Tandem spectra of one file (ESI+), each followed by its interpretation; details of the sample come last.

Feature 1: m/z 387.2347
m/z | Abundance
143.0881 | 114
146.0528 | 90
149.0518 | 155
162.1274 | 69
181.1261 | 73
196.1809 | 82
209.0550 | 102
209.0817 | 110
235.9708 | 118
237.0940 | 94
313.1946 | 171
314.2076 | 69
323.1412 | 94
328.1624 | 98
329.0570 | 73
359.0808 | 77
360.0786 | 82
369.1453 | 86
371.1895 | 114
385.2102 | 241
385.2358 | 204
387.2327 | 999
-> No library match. No confident formula. Mass differences fit C3H9N to 328.1624. Low-mass fragments fit 162.1274 C11H16N+. tR 5.0 min.

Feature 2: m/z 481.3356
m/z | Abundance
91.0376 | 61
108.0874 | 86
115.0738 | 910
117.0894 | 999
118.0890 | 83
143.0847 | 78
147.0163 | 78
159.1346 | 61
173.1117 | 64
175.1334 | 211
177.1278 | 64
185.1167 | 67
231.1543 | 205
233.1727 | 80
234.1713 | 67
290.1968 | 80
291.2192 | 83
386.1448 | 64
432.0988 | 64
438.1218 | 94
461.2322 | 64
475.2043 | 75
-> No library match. No confident formula. Low-mass fragments fit 91.0376 C3H7O3+. tR 5.0 min.

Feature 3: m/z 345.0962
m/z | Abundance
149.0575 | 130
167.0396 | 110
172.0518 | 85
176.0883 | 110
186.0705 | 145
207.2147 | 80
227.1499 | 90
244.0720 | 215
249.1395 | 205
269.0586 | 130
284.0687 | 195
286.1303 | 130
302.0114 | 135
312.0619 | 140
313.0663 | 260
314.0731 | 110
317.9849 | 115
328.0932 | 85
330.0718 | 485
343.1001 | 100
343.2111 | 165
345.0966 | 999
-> Likely formula C18H16O7 ([M+H]+, ion C18H17O7+). tR 5.0 min.

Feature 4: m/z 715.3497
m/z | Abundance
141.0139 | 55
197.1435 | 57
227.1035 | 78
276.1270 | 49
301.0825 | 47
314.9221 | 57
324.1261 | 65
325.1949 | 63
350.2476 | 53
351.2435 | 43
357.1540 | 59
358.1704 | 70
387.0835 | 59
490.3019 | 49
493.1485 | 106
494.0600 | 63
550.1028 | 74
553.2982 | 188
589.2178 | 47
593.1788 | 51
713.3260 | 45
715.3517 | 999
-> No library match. No confident formula. Mass differences fit C6H10O5 to 553.2982. tR 5.0 min.

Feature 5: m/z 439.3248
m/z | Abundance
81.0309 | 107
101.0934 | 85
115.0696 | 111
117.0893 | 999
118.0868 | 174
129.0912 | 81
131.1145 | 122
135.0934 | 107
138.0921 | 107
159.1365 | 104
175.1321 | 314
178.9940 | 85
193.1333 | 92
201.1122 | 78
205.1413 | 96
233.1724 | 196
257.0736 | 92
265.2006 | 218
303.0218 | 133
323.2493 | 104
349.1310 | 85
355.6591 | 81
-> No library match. No confident formula. Low-mass fragments fit 138.0921 C8H12NO+, 118.0868 C5H12NO2+. tR 5.1 min.

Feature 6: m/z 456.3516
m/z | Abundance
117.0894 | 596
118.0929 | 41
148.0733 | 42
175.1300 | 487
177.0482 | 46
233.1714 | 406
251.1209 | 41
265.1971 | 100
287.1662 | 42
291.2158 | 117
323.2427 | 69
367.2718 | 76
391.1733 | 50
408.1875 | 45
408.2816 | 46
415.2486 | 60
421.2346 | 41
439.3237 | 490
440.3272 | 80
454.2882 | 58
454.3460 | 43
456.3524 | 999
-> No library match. No confident formula. Mass differences fit NH3 to 439.3237. tR 5.2 min.

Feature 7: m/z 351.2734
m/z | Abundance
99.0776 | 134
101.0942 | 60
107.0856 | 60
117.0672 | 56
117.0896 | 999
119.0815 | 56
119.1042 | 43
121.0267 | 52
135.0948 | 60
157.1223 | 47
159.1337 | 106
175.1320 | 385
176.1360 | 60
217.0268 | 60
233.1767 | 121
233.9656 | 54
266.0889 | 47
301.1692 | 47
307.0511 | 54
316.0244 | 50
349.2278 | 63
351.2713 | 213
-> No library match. Tentative formulas, best first: C18H39O6+ (score 0.22, explains 37%). Low-mass fragments fit 107.0856 C8H11+. tR 5.3 min.

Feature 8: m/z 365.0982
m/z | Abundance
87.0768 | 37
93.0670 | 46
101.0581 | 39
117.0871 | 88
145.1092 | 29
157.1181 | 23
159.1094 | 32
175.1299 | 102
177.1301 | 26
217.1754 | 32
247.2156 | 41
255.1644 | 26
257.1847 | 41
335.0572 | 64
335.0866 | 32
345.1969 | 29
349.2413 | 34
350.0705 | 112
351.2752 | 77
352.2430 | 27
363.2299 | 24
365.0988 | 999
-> Tentative composition C19H18NaO6+. tR 5.3 min.

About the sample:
Source: Citrus sinensis
Mass spectrometer: maXis 4G
Strain: Valencia orange
Material: leaf
Extract: ethanol
Data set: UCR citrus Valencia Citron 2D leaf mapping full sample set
